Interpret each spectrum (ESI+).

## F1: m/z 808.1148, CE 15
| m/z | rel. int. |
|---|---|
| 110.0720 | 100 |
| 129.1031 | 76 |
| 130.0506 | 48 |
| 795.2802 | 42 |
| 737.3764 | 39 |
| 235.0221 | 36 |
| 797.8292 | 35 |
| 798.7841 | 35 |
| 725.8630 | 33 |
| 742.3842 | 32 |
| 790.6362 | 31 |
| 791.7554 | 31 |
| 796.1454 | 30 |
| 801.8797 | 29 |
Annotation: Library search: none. No confident formula. Fragments with one fitting formula: 130.0506 C5H8NO3+, 129.1031 C6H13N2O+. The spectrum may be mixed. Observed at 13.7 min.

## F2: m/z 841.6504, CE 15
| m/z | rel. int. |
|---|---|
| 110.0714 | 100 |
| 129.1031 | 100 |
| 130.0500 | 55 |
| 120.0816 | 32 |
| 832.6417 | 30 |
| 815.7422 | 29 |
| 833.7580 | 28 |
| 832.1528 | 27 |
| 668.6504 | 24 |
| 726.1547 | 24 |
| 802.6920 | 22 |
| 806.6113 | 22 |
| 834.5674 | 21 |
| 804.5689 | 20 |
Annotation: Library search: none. No confident formula. Fragments with one fitting formula: 130.0500 C5H8NO3+, 129.1031 C6H13N2O+, 120.0816 C8H10N+, 110.0714 C5H8N3+. Possible markers: 120.0816 (phenylalanine immonium), 110.0714 (histidine immonium). The spectrum may be mixed. Observed at 13.8 min.

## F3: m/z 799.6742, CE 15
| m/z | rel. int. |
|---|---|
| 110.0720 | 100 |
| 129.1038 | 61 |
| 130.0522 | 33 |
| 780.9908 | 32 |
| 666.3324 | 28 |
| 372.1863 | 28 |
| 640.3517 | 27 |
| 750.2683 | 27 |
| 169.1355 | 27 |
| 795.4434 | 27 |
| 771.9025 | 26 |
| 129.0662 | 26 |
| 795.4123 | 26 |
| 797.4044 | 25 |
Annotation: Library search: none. No confident formula. Fragments with one fitting formula: 129.0662 C5H9N2O2+. The spectrum may be mixed. Observed at 14.1 min.

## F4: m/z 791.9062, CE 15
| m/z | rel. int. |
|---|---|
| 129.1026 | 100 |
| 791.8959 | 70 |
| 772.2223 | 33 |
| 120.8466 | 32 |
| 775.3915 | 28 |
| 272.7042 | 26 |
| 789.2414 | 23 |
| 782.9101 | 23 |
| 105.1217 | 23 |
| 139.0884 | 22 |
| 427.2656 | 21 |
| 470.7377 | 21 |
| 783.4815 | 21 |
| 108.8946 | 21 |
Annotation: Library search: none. No confident formula. Fragments with one fitting formula: 129.1026 C6H13N2O+. The spectrum may be mixed. Observed at 14.7 min.

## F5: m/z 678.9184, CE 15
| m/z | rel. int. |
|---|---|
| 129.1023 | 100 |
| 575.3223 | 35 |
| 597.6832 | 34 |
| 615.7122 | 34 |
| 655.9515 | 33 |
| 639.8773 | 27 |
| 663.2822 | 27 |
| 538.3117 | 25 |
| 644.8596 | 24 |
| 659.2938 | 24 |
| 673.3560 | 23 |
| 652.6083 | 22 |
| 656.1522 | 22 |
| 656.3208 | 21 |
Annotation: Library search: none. No confident formula. Fragments with one fitting formula: 129.1023 C6H13N2O+. The spectrum may be mixed. Observed at 14.8 min.

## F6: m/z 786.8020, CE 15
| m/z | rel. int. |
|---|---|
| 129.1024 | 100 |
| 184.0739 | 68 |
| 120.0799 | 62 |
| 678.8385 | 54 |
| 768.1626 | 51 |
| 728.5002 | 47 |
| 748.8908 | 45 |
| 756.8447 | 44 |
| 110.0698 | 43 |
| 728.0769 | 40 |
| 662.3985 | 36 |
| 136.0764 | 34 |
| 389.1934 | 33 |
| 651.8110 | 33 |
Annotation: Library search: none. No confident formula. Fragments with one fitting formula: 136.0764 C8H10NO+, 129.1024 C6H13N2O+. Possible markers: 136.0764 (tyrosine immonium). The spectrum may be mixed. Observed at 14.5 min.

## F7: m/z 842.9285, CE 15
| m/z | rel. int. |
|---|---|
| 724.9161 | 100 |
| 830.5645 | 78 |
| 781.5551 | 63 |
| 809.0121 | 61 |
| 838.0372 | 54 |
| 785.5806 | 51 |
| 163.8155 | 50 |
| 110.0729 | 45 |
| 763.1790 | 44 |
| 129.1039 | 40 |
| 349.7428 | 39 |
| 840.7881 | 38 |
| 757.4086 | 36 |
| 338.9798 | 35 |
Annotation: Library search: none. No confident formula. The spectrum may be mixed. Observed at 14.9 min.

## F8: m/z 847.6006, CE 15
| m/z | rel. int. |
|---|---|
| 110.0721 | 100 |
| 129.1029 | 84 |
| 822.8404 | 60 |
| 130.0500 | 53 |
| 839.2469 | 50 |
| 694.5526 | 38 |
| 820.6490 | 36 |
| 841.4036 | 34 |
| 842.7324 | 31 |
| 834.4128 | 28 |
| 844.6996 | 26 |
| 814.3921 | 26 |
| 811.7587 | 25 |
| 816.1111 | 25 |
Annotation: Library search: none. No confident formula. Fragments with one fitting formula: 130.0500 C5H8NO3+, 129.1029 C6H13N2O+. The spectrum may be mixed. Observed at 13.9 min.

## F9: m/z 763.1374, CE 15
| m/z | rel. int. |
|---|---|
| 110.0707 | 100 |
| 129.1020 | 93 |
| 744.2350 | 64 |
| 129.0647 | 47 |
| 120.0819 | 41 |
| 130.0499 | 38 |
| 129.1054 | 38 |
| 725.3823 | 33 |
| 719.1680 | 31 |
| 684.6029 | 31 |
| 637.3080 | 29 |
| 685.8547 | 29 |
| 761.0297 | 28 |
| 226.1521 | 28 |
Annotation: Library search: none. No confident formula. Fragments with one fitting formula: 130.0499 C5H8NO3+. The spectrum may be mixed. Observed at 14.2 min.

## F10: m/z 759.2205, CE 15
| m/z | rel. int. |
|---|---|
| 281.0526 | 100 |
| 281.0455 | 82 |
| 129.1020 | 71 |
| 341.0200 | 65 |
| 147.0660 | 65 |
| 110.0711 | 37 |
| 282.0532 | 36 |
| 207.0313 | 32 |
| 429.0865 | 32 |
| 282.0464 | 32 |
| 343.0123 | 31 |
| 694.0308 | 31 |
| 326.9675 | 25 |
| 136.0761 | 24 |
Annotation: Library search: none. No confident formula. Fragments with one fitting formula: 136.0761 C8H10NO+, 110.0711 C5H8N3+. Possible markers: 136.0761 (tyrosine immonium), 110.0711 (histidine immonium). The spectrum may be mixed. Observed at 13.7 min.

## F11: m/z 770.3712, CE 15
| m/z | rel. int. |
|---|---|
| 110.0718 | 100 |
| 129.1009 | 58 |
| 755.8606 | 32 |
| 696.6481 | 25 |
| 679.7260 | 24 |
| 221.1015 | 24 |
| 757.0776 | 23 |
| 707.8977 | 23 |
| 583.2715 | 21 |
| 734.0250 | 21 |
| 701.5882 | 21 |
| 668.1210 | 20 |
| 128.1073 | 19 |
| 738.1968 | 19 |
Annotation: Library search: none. No confident formula. Fragments with one fitting formula: 128.1073 C7H14NO+. The spectrum may be mixed. Observed at 14.2 min.

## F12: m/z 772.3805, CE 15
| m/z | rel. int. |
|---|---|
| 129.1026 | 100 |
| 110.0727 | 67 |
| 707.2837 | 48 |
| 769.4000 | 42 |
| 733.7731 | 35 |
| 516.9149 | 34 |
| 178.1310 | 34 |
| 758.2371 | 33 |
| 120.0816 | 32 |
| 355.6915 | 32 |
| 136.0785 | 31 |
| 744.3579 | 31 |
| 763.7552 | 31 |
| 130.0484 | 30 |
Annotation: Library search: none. No confident formula. Fragments with one fitting formula: 129.1026 C6H13N2O+, 120.0816 C8H10N+. Possible markers: 120.0816 (phenylalanine immonium). The spectrum may be mixed. Observed at 14.4 min.

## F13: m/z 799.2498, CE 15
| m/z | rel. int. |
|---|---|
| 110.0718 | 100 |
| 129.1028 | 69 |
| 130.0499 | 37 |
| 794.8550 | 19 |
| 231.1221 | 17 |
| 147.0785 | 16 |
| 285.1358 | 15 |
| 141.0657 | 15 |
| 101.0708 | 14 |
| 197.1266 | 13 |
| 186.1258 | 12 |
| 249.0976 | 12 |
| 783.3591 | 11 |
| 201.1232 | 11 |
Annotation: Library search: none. No confident formula. Fragments with one fitting formula: 141.0657 C6H9N2O2+, 130.0499 C5H8NO3+, 129.1028 C6H13N2O+, 101.0708 C4H9N2O+. The spectrum may be mixed. Observed at 13.9 min.

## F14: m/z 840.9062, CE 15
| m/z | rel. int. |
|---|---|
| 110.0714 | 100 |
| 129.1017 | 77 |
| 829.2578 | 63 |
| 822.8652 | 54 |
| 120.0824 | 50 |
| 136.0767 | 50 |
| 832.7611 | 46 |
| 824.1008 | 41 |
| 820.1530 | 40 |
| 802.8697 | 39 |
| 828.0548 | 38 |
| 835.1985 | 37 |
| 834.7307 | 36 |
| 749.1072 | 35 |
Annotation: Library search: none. No confident formula. Fragments with one fitting formula: 136.0767 C8H10NO+, 110.0714 C5H8N3+. Possible markers: 136.0767 (tyrosine immonium), 110.0714 (histidine immonium). The spectrum may be mixed. Observed at 14.4 min.

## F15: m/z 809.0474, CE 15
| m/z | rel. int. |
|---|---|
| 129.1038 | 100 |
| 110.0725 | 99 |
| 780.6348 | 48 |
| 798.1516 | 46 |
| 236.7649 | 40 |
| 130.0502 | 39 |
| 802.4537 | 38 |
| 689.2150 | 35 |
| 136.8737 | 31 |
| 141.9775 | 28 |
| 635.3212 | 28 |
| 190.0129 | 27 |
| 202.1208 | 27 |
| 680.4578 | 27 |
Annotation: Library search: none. No confident formula. Fragments with one fitting formula: 130.0502 C5H8NO3+. The spectrum may be mixed. Observed at 14.2 min.

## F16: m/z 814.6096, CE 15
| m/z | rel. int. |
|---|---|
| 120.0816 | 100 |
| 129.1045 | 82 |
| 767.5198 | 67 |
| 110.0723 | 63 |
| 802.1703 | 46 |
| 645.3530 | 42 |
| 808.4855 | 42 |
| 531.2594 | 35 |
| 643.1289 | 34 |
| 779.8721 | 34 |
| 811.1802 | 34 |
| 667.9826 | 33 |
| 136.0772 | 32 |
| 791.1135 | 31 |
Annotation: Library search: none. No confident formula. Fragments with one fitting formula: 120.0816 C8H10N+. Possible markers: 120.0816 (phenylalanine immonium). The spectrum may be mixed. Observed at 14.5 min.

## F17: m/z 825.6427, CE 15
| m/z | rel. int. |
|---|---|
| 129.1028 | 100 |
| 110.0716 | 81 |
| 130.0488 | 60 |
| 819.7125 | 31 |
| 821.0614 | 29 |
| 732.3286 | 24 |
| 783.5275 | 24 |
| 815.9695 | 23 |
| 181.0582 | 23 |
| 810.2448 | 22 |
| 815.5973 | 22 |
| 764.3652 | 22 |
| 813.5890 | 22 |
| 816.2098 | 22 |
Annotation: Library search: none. No confident formula. Fragments with one fitting formula: 129.1028 C6H13N2O+, 110.0716 C5H8N3+. Possible markers: 110.0716 (histidine immonium). The spectrum may be mixed. Observed at 13.9 min.

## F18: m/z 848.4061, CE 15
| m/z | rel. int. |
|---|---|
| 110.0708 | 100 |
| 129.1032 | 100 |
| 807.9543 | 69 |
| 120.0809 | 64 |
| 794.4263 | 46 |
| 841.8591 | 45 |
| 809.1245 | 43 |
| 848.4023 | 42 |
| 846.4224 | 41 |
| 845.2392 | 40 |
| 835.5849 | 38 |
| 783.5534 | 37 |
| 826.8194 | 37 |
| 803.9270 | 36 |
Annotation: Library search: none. No confident formula. Fragments with one fitting formula: 129.1032 C6H13N2O+, 120.0809 C8H10N+. Possible markers: 120.0809 (phenylalanine immonium). The spectrum may be mixed. Observed at 14.3 min.

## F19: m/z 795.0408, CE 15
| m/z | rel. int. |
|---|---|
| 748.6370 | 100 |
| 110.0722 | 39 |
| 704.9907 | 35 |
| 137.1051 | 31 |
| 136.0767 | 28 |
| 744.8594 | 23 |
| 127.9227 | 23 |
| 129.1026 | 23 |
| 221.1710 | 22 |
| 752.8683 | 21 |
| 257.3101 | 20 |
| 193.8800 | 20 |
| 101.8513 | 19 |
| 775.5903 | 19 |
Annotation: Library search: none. No confident formula. Fragments with one fitting formula: 136.0767 C8H10NO+, 129.1026 C6H13N2O+. Possible markers: 136.0767 (tyrosine immonium). The spectrum may be mixed. Observed at 14.6 min.

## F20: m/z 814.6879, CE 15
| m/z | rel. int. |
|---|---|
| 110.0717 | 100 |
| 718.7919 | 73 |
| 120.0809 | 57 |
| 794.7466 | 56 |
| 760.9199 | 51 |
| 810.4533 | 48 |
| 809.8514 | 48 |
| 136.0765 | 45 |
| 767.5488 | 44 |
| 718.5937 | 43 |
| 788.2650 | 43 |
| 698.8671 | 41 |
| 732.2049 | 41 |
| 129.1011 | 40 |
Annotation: Best ion formula, uncertain: C51H92NO6+. Some main peaks are unassigned, so the spectrum may be mixed. The spectrum may be mixed. Observed at 14.2 min.

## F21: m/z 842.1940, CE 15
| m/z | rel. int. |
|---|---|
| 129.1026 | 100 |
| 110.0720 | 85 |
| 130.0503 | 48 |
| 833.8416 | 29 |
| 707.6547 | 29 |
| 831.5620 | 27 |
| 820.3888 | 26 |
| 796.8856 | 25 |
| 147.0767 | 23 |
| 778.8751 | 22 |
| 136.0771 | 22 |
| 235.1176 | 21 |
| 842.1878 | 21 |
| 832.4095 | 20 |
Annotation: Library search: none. No confident formula. Fragments with one fitting formula: 147.0767 C5H11N2O3+, 130.0503 C5H8NO3+, 129.1026 C6H13N2O+. The spectrum may be mixed. Observed at 13.8 min.

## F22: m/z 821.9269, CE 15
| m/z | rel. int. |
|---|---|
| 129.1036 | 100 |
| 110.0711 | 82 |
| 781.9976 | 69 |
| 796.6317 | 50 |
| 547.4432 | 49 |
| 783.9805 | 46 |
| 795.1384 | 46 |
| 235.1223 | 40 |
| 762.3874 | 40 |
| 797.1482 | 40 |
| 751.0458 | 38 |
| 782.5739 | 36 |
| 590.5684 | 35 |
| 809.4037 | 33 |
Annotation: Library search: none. No confident formula. Fragments with one fitting formula: 110.0711 C5H8N3+. Possible markers: 110.0711 (histidine immonium). The spectrum may be mixed. Observed at 13.8 min.

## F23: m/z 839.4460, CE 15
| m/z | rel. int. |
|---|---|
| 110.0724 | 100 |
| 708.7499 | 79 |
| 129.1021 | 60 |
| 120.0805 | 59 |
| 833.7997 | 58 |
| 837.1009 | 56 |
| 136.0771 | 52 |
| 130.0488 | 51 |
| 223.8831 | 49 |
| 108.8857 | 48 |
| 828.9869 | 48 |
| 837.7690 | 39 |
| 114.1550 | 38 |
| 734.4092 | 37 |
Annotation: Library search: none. No confident formula. Fragments with one fitting formula: 120.0805 C8H10N+. Possible markers: 120.0805 (phenylalanine immonium). The spectrum may be mixed. Observed at 14.1 min.

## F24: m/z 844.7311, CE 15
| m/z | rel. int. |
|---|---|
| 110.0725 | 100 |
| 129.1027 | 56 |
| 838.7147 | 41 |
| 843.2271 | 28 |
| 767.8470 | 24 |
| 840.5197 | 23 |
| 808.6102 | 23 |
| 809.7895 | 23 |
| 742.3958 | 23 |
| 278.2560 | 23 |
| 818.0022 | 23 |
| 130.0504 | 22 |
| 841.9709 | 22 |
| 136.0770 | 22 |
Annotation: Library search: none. No confident formula. Fragments with one fitting formula: 130.0504 C5H8NO3+, 129.1027 C6H13N2O+. The spectrum may be mixed. Observed at 13.6 min.

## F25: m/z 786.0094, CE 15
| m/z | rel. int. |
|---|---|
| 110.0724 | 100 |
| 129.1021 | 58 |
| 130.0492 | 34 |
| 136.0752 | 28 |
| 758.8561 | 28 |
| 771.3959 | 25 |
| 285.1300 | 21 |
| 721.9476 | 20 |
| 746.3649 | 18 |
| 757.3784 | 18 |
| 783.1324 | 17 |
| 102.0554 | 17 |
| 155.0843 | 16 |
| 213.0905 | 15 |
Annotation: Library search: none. No confident formula. Fragments with one fitting formula: 102.0554 C4H8NO2+. The spectrum may be mixed. Observed at 13.9 min.

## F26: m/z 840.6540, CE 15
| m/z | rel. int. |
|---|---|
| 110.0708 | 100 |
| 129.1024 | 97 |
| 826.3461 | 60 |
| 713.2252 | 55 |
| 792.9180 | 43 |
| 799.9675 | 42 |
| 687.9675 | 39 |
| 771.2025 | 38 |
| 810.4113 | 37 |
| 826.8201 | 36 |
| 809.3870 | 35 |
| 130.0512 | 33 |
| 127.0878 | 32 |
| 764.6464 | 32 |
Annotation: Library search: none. No confident formula. Fragments with one fitting formula: 129.1024 C6H13N2O+. The spectrum may be mixed. Observed at 14.3 min.

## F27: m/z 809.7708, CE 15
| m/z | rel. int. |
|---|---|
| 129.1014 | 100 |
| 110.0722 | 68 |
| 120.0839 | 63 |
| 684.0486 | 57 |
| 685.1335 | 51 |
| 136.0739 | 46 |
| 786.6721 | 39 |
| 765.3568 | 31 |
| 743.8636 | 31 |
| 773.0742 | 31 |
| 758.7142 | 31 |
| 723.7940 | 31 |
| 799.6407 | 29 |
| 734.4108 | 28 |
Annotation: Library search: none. No confident formula. The spectrum may be mixed. Observed at 14.4 min.

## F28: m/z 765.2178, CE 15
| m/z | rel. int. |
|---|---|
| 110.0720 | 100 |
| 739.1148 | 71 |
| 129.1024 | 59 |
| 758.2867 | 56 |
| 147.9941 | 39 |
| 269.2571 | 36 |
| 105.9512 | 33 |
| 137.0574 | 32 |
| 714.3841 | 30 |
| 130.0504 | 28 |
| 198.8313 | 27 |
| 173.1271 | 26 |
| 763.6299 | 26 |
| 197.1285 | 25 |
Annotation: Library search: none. No confident formula. Fragments with one fitting formula: 130.0504 C5H8NO3+, 129.1024 C6H13N2O+. The spectrum may be mixed. Observed at 13.7 min.

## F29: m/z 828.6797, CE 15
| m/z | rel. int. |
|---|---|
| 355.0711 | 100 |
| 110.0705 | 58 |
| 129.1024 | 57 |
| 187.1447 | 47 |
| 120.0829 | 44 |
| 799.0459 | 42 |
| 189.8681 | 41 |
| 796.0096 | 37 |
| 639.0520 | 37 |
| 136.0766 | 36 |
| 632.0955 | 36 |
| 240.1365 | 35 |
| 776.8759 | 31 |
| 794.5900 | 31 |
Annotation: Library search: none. No confident formula. Fragments with one fitting formula: 136.0766 C8H10NO+, 129.1024 C6H13N2O+. Possible markers: 136.0766 (tyrosine immonium). The spectrum may be mixed. Observed at 14.4 min.

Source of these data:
MS platform: Waters SYNAPT G2-S
